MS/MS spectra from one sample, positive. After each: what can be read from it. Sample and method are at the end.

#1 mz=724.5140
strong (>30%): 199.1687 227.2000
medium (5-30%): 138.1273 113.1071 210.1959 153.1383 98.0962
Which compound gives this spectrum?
By mass alone: 153.1383 C9H17N2+, 138.1273 C9H16N+, 113.1071 C6H13N2+, 98.0962 C6H12N+. Retention 33.4 min.

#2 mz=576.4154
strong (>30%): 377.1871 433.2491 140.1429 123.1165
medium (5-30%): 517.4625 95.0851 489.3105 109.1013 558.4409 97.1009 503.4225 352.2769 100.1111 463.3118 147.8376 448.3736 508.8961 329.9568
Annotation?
Tentative formulas, best first: C34H59NO4P+ (score 0.14, explains 69%). By mass alone: 140.1429 C9H18N+, 123.1165 C9H15+, 109.1013 C8H13+, 100.1111 C6H14N+, 97.1009 C7H13+, 95.0851 C7H11+. Retention 33.3 min.

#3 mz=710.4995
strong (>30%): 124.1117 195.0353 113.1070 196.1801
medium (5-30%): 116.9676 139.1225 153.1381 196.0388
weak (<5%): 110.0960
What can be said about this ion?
By mass alone: 153.1381 C9H17N2+, 139.1225 C8H15N2+, 124.1117 C8H14N+, 113.1070 C6H13N2+. Retention 33.4 min.

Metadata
Sample origin: Homo sapiens
Instrument: LTQ Orbitrap Velos
Time: 0 h
Material: primary human airway epithelial cells
Method: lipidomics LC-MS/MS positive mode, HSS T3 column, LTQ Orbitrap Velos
Treatment: mock infection
Title: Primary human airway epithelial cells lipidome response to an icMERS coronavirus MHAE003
